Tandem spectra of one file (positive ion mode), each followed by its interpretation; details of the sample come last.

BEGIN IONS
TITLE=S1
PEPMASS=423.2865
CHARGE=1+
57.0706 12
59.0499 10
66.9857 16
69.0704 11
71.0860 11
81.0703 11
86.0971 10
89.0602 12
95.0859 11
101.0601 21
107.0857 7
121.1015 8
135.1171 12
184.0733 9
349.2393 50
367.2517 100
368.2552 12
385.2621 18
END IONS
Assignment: Ion formula probably C23H44KO4+. Much of the strong signal is not assigned to this ion. Elutes at 2167 s.

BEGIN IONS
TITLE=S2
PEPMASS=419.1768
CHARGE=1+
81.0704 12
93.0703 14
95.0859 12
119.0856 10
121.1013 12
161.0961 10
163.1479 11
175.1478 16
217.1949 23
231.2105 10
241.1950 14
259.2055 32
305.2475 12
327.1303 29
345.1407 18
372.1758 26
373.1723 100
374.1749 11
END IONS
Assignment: Mass differences fit CH2O2 to 373.1723. By mass alone: 163.1479 C12H19+, 121.1013 C9H13+, 119.0856 C9H11+, 95.0859 C7H11+, 93.0703 C7H9+, 81.0704 C6H9+. Elutes at 2167 s.

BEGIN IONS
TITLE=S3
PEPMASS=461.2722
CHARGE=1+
95.0858 5 C7H11+
156.9971 9
168.9978 6 C3H5O8+
225.0595 11
239.0755 10
251.0760 5 C9H15O8+
253.0921 6 C9H17O8+
265.0915 5 C10H17O8+
271.1013 5
385.2208 7 C18H34NaO7+
387.2381 8 C20H35O7+
389.2527 5
391.2317 16 C17H36NaO8+
399.2359 6 C19H36NaO7+
417.2491 6
431.2633 42 C20H40NaO8+
432.2664 8
461.2710 100 precursor
END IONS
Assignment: Ion formula probably C21H42NaO9+. A better scan would help confirm this. Estimated probability 0.81. Elutes at 2167 s.

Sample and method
Organism or sample type: Bathymodiolus azoricus
Instrument: Q Exactive
Preparation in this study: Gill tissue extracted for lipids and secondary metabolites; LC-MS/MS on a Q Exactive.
Material: gill tissue
Dataset: Bathymodiolus comp
